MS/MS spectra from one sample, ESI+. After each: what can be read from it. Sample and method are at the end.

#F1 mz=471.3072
> [427.3176,758] <C23H43N2O5+ (loss of CO2)>
> [269.1866,951] <C14H25N2O3+>
> [252.1957,129] <C15H26NO2+>
> [243.2071,999] <C13H27N2O2+>
> [227.1759,121] <C12H23N2O2+>
> [224.1649,145] <C13H22NO2+>
> [198.1860,179] <C12H24NO+>
> [197.2018,807] <C12H25N2+>
> [182.1909,109] <C12H24N+>
> [180.1751,784] <C12H22N+>
> [142.1230,306] <C8H16NO+>
> [132.1022,148] <C6H14NO2+>
> [130.0866,186] <C6H12NO2+>
> [128.1438,272] <C8H18N+>
> [128.0710,430] <C6H10NO2+>
> [114.1282,481] <C7H16N+>
> [86.0972,358] <C5H12N+>
> [84.0815,988] <C5H10N+>
Which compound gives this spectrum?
Tentative composition C24H43N2O7+. This ion alone may not settle the call. RT = 11.8 min

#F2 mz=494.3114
> [412.2862,115] <C26H38NO3+ (loss of CH6O4)>
> [395.2589,104] <C26H35O3+ (loss of CH9NO4)>
> [330.2071,497] <C20H28NO3+ (loss of C7H16O4)>
> [313.1794,369]
> [312.1964,999]
> [182.0816,205] <C9H12NO3+>
> [165.0551,194] <C9H9O3+>
> [151.1120,165] <C10H15O+>
> [136.0759,155] <C8H10NO+>
> [135.1020,165] <C6H15O3+>
> [120.0812,194] <C8H10N+>
> [116.0710,159] <C5H10NO2+>
> [99.0811,161] <C6H11O+>
> [95.0862,81] <C7H11+>
> [93.0553,95] <C3H9O3+>
> [81.0706,145] <C6H9+>
> [70.0660,115] <C4H8N+>
> [67.0552,79] <C5H7+>
Best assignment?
Tentative composition C27H44NO7+. RT = 11.8 min

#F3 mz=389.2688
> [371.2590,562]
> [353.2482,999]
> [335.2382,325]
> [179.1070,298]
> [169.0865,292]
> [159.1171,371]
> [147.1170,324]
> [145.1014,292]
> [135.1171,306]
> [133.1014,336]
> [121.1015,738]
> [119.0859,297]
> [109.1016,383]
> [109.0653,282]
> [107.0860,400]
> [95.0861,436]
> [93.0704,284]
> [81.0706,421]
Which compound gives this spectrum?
Precursor loses H2O to 371.2590, 2 H2O to 353.2482, 3 H2O to 335.2382. Fragments with one fitting formula: 159.1171 C12H15+, 147.1170 C11H15+, 145.1014 C11H13+, 135.1171 C10H15+, 133.1014 C10H13+, 121.1015 C9H13+, 119.0859 C9H11+, 109.1016 C8H13+, 109.0653 C7H9O+, 107.0860 C8H11+, 95.0861 C7H11+, 93.0704 C7H9+, 81.0706 C6H9+. No confident formula. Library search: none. RT = 11.8 min

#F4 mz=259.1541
> [205.1592,154]
> [195.1383,999] <C12H19O2+ (loss of CH2O2 + H2O)>
> [187.1485,258]
> [183.1019,298] <C10H15O3+ (loss of C3H8O2)>
> [177.1277,472] <C12H17O+ (loss of CH6O4)>
> [153.1276,245] <C10H17O+ (loss of C3H6O4)>
> [149.1327,218] <C11H17+ (loss of C2H6O5)>
> [147.1169,227] <C11H15+ (loss of C2H8O5)>
> [131.0706,175] <C6H11O3+ (loss of C7H12O2)>
> [121.1015,313] <C9H13+ (loss of C4H10O5)>
> [111.0808,245] <C7H11O+ (loss of C6H12O4)>
> [109.1016,242] <C8H13+ (loss of C5H10O5)>
> [107.0859,219] <C8H11+ (loss of C5H12O5)>
> [95.0861,418] <C7H11+ (loss of C6H12O5)>
> [93.0704,172] <C7H9+ (loss of C6H14O5)>
> [81.0705,356] <C6H9+ (loss of C7H14O5)>
> [76.0400,199]
> [69.0706,173] <C5H9+ (loss of C8H14O5)>
Annotation?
Tentative composition C13H23O5+. RT = 11.8 min

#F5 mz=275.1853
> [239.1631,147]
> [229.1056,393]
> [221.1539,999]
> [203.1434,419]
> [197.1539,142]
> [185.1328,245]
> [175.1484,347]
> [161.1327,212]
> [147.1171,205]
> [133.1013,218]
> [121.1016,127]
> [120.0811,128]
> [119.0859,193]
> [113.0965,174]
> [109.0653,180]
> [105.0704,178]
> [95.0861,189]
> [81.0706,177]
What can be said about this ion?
Precursor loses 3 H2O to 221.1539. Fragments with one fitting formula: 120.0811 C8H10N+, 113.0965 C7H13O+, 105.0704 C8H9+, 95.0861 C7H11+, 81.0706 C6H9+. No confident formula. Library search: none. RT = 11.8 min

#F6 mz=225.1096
> [225.1102,875] <C10H18NaO4+ precursor>
> [207.1382,205]
> [207.1016,147]
> [189.0916,173]
> [179.1069,227]
> [161.0964,317]
> [149.0964,324] <C10H13O+ (loss of H5NaO3)>
> [137.0965,147] <C9H13O+ (loss of CH5NaO3)>
> [133.1014,209] <C10H13+ (loss of H5NaO4)>
> [123.0808,999] <C8H11O+ (loss of C2H7NaO3)>
> [121.1015,188] <C9H13+ (loss of CH5NaO4)>
> [119.0859,242] <C9H11+ (loss of CH7NaO4)>
> [109.1016,226] <C8H13+ (loss of C2H5NaO4)>
> [109.0653,370] <C7H9O+ (loss of C3H9NaO3)>
> [107.0860,282] <C8H11+ (loss of C2H7NaO4)>
> [99.0446,189] <C5H7O2+ (loss of C5H11NaO2)>
> [95.0861,200] <C7H11+ (loss of C3H7NaO4)>
> [81.0706,168] <C6H9+ (loss of C4H9NaO4)>
Annotation?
Tentative composition C10H18NaO4+. A better scan would help confirm this. RT = 11.9 min

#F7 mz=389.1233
> [371.2589,379]
> [353.2481,687]
> [335.2380,164]
> [327.1231,425] <C19H19O5+ (loss of CH2O3)>
> [325.1076,161] <C19H17O5+ (loss of CH2O2 + H2O)>
> [309.1127,167] <C19H17O4+ (loss of CH4O4)>
> [295.0969,105] <C18H15O4+ (loss of C2H6O4)>
> [285.1126,999] <C17H17O4+ (loss of C3H4O4)>
> [283.0969,103] <C17H15O4+ (loss of C3H6O4)>
> [267.1021,105] <C17H15O3+ (loss of C3H6O5)>
> [253.0863,308] <C16H13O3+ (loss of C4H8O5)>
> [247.0603,139] <C13H11O5+ (loss of C7H10O3)>
> [203.0706,286] <C12H11O3+ (loss of C8H10O5)>
> [161.0599,369] <C10H9O2+>
> [137.0600,147] <C8H9O2+>
> [121.1016,114] <C9H13+>
> [109.1017,97] <C8H13+>
> [95.0861,116] <C7H11+>
Which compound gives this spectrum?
C20H21O8+; most likely C20H20O8 as [M+H]+. No structure assigned. RT = 11.9 min.
Chance of each structure for C20H20O8 [M+H]+: COc1cc(C2OC(O)C3C(c4ccc(O)c(OC)c4)OC(=O)C23)ccc1O (0.11); something else (0.89)

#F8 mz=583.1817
> [529.1497,75] <C30H25O9+ (loss of 3 H2O)>
> [519.1650,124] <C29H27O9+ (loss of CH2O2 + H2O)>
> [483.1462,53] <C29H23O7+ (loss of CH8O5)>
> [468.1207,76]
> [411.1080,999] <C22H19O8+ (loss of C8H12O4)>
> [395.1131,140] <C22H19O7+ (loss of C8H12O5)>
> [383.1132,83] <C21H19O7+>
> [365.1021,51] <C21H17O6+>
> [351.0867,96] <C20H15O6+>
> [341.1027,55] <C19H17O6+>
> [313.1078,78] <C18H17O5+>
> [223.0604,70] <C11H11O5+>
> [203.0707,122] <C12H11O3+>
> [195.0657,89] <C10H11O4+>
> [177.0550,67] <C10H9O3+>
> [161.0597,76] <C10H9O2+>
> [149.0599,163] <C9H9O2+>
> [137.0599,974] <C8H9O2+>
Annotation?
C30H31O12+; most likely C30H30O12 as [M+H]+. No structure assigned. A better scan would help confirm this. RT = 11.9 min

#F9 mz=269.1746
> [251.1645,463] <C15H23O3+ (loss of H2O)>
> [251.1280,468]
> [233.1538,999] <C15H21O2+ (loss of 2 H2O)>
> [233.1174,543]
> [205.1591,360] <C14H21O+ (loss of CH2O2 + H2O)>
> [205.1230,432] <C13H17O2+ (loss of C2H8O2)>
> [191.1069,505] <C12H15O2+ (loss of C3H10O2)>
> [187.1484,394] <C14H19+ (loss of CH6O4)>
> [165.0911,351] <C10H13O2+ (loss of C5H12O2)>
> [145.1014,317] <C11H13+ (loss of C4H12O4)>
> [123.0808,494] <C8H11O+ (loss of C7H14O3)>
> [121.1016,545] <C9H13+ (loss of C6H12O4)>
> [109.1016,403] <C8H13+ (loss of C7H12O4)>
> [109.0652,347] <C7H9O+ (loss of C8H16O3)>
> [107.0861,403] <C8H11+ (loss of C7H14O4)>
> [97.0654,399] <C6H9O+ (loss of C9H16O3)>
> [95.0861,458] <C7H11+ (loss of C8H14O4)>
> [81.0706,441] <C6H9+ (loss of C9H16O4)>
Which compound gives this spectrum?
C15H25O4+; most likely C15H24O4 as [M+H]+. No structure assigned. RT = 11.9 min

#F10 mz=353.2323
> [307.0748,999]
> [157.1012,466] <C12H13+ (loss of C8H20O5)>
> [147.1170,358] <C11H15+>
> [137.0966,387] <C9H13O+>
> [133.1014,409] <C10H13+>
> [123.1172,523] <C9H15+>
> [123.0808,457] <C8H11O+>
> [121.1016,681] <C9H13+>
> [119.0860,395] <C9H11+>
> [111.0445,502] <C6H7O2+>
> [109.1016,572] <C8H13+>
> [109.0652,422] <C7H9O+>
> [107.0860,673] <C8H11+>
> [101.0602,408] <C5H9O2+>
> [95.0862,631] <C7H11+>
> [95.0497,428] <C6H7O+>
> [93.0705,556] <C7H9+>
> [81.0706,773] <C6H9+>
Which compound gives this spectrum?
Tentative composition C20H33O5+. RT = 11.9 min

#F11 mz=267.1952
> [249.1491,882]
> [231.1381,678]
> [222.1124,999]
> [221.1541,531] <C14H21O2+ (loss of C2H6O)>
> [209.1178,492] <C12H17O3+ (loss of C4H10)>
> [203.1434,779] <C14H19O+ (loss of C2H8O2)>
> [133.1013,723] <C10H13+ (loss of C6H14O3)>
> [123.0807,885] <C8H11O+ (loss of C8H16O2)>
> [121.1014,774] <C9H13+ (loss of C7H14O3)>
> [119.0858,550] <C9H11+ (loss of C7H16O3)>
> [113.0601,845] <C6H9O2+ (loss of C10H18O)>
> [109.1016,614] <C8H13+ (loss of C8H14O3)>
> [109.0652,530] <C7H9O+ (loss of C9H18O2)>
> [107.0860,686] <C8H11+ (loss of C8H16O3)>
> [99.0810,476] <C6H11O+ (loss of C10H16O2)>
> [95.0861,921] <C7H11+ (loss of C9H16O3)>
> [93.0705,475] <C7H9+ (loss of C9H18O3)>
> [81.0706,644] <C6H9+ (loss of C10H18O3)>
Annotation?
C16H27O3+; most likely C16H26O3 as [M+H]+. No structure assigned. RT = 11.9 min

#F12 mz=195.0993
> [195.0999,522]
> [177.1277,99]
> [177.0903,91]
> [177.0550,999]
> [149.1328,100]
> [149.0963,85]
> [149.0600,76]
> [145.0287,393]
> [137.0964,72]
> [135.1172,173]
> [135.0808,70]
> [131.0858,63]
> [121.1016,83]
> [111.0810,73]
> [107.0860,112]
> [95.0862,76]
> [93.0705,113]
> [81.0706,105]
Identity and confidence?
Ion formula C9H16NaO3+; adduct and structure open. This ion alone may not settle the call. Much of the strong signal is not assigned to this ion. RT = 12.0 min

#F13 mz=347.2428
> [293.2116,514] <C18H29O3+ (loss of 3 H2O)>
> [283.1344,160]
> [275.2010,999] <C18H27O2+ (loss of H8O4)>
> [257.1904,216] <C18H25O+ (loss of H10O5)>
> [255.1381,197]
> [170.0967,347]
> [153.0912,219] <C9H13O2+ (loss of C9H22O4)>
> [149.0964,148] <C10H13O+ (loss of C8H22O5)>
> [147.1172,156] <C11H15+>
> [133.1014,180] <C10H13+>
> [123.0808,272] <C8H11O+>
> [121.1015,176] <C9H13+>
> [109.1017,147] <C8H13+>
> [107.0860,195] <C8H11+>
> [97.0653,155] <C6H9O+>
> [95.0861,216] <C7H11+>
> [93.0705,146] <C7H9+>
> [81.0706,230] <C6H9+>
Best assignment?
C18H35O6+; most likely C18H34O6 as [M+H]+. No structure assigned. A better scan would help confirm this. RT = 12.0 min

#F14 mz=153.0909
> [153.0912,484] <C9H13O2+ precursor>
> [135.1171,999]
> [135.0807,239] <C9H11O+ (loss of H2O)>
> [125.0963,209] <C8H13O+ (loss of CO)>
> [125.0599,305] <C7H9O2+ (loss of C2H4)>
> [111.0809,739] <C7H11O+ (loss of C2H2O)>
> [111.0445,760] <C6H7O2+ (loss of C3H6)>
> [109.1016,411] <C8H13+ (loss of CO2)>
> [107.0860,748] <C8H11+ (loss of CH2O2)>
> [97.0653,463] <C6H9O+ (loss of C3H4O)>
> [95.0861,451] <C7H11+ (loss of C2H2O2)>
> [95.0497,371] <C6H7O+ (loss of C3H6O)>
> [93.0705,828] <C7H9+ (loss of C2H4O2)>
> [83.0498,343] <C5H7O+ (loss of C4H6O)>
> [81.0705,302] <C6H9+ (loss of C3H4O2)>
> [79.0549,279] <C6H7+ (loss of C3H6O2)>
> [69.0707,759] <C5H9+ (loss of C4H4O2)>
> [67.0551,208] <C5H7+ (loss of C4H6O2)>
Annotation?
Ion formula C9H13O2+; adduct and structure open. RT = 12.0 min

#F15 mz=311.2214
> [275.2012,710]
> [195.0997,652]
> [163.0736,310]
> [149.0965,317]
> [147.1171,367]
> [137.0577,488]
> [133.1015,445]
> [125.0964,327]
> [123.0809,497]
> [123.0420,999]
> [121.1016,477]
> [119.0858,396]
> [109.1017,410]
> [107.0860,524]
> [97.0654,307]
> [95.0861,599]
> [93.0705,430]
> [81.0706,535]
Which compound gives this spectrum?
Precursor loses 2 H2O to 275.2012. Fragments with one fitting formula: 147.1171 C11H15+, 133.1015 C10H13+, 121.1016 C9H13+, 119.0858 C9H11+, 109.1017 C8H13+, 107.0860 C8H11+, 97.0654 C6H9O+, 95.0861 C7H11+, 93.0705 C7H9+, 81.0706 C6H9+. No confident formula. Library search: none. RT = 12.0 min

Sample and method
Species: Mus musculus
Mass spectrometer: Q-Exactive
Study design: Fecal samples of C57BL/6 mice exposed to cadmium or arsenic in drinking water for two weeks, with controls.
Medium: drinking water
Strain: C57BL/6
Material: feces
Time: 2 weeks exposure
Method: nanoLC Q-Exactive positive DDA
Title: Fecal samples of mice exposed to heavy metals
